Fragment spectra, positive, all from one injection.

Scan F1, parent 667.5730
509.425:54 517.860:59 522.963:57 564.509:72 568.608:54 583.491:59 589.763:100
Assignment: Likely inorganic or metal-containing ion. Retention 15.7 min.

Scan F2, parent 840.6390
227.201:80[C14H27O2+] 228.206:3 840.645:100[precursor]
Assignment: Likely CCCCCCCCCCCC(=O)OCCOCCOCCOCCOCCOCCOCCOCCOCCOCCOC(=O)CCCCCCCCCCC or a close isomer (C44H86O13, [M+NH4]+). Retention 13.4 min.
Ranked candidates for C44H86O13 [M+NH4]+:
CCCCCCCCCCCC(=O)OCCOCCOCCOCCOCCOCCOCCOCCOCCOCCOC(=O)CCCCCCCCCCC, p=79%
other, p=21%

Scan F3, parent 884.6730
227.201:63[C14H27O2+] 228.201:3 350.262:3 884.665:100[precursor]
Assignment: Likely CCCCCCCCCCCC(=O)OCCOCCOCCOCCOCCOCCOCCOCCOCCOCCOCCOC(=O)CCCCCCCCCCC or a close isomer (C46H90O14, [M+NH4]+). This scan alone may not settle the call. Retention 13.4 min.
Ranked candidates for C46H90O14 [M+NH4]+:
CCCCCCCCCCCC(=O)OCCOCCOCCOCCOCCOCCOCCOCCOCCOCCOCCOC(=O)CCCCCCCCCCC, p=70%
other, p=30%

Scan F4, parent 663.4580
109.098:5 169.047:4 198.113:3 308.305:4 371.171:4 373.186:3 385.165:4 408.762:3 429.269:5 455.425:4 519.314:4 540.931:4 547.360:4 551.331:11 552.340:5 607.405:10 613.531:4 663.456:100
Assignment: Ion formula probably C42H64O4P+. This scan alone may not settle the call. Retention 14.1 min.

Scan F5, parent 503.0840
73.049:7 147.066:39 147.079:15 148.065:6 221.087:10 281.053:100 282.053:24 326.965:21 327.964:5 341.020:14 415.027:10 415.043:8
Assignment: Likely siloxane background ion. Retention 14.6 min.

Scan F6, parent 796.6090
227.201:100[C14H27O2+] 228.204:7 796.615:74[precursor]
Assignment: [M+NH4]+ of C42H82O12; a weak lead is CCCCCCCCCCCC(=O)OCCOCCOCCOCCOCCOCCOCCOCCOCCOC(=O)CCCCCCCCCCC or something close to it. Retention 13.5 min.
Ranked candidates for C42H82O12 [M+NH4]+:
CCCCCCCCCCCC(=O)OCCOCCOCCOCCOCCOCCOCCOCCOCCOC(=O)CCCCCCCCCCC, p=57%
CCCCCCCCCCCCCC(=O)OCCOCCOCCOCCOCCOCCOCCOCCOCCOC(=O)CCCCCCCCC (in silico), p=3%
other, p=40%

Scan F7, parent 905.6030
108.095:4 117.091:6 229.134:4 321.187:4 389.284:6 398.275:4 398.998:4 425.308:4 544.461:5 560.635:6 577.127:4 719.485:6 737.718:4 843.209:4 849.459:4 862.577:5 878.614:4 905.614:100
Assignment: Ion formula probably C46H90KO14+. Another ion of the same compound would help confirm this. Retention 13.4 min.

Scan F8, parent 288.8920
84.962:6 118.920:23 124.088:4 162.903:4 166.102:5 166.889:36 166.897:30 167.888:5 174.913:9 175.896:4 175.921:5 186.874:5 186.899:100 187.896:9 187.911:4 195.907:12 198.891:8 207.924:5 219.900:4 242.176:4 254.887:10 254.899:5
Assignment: Likely inorganic or metal-containing ion. Retention 16.6 min.

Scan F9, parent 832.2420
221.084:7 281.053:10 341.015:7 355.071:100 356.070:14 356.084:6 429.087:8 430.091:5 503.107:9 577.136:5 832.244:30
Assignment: Likely siloxane background ion. This scan alone may not settle the call. Retention 16.1 min.

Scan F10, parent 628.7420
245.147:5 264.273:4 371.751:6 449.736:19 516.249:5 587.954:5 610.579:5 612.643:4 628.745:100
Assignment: Likely inorganic or metal-containing ion. Retention 14.8 min.

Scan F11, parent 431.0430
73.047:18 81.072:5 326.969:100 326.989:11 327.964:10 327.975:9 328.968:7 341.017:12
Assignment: Likely inorganic or metal-containing ion. Retention 14.6 min.

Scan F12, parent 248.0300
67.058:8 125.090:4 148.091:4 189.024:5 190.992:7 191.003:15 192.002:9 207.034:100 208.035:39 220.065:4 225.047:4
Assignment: Likely siloxane background ion. Retention 13.7 min.

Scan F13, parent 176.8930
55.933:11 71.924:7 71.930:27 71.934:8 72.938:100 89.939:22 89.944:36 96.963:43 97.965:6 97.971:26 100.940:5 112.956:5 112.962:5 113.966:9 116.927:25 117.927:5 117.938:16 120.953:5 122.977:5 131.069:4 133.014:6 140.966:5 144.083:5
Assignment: Likely inorganic or metal-containing ion. Retention 17.4 min.

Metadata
Source given for the study: cover crops
Preparation in this study: Root exudates analyzed by UPLC coupled to Xevo G2-XS Q-TOF mass spectrometer in fast DDA mode.
Study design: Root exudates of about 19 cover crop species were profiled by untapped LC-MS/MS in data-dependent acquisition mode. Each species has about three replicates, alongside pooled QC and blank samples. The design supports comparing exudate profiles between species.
Material: root exudate
Title: CoverCrop RootExudates LCMS/MS DDA
Accession: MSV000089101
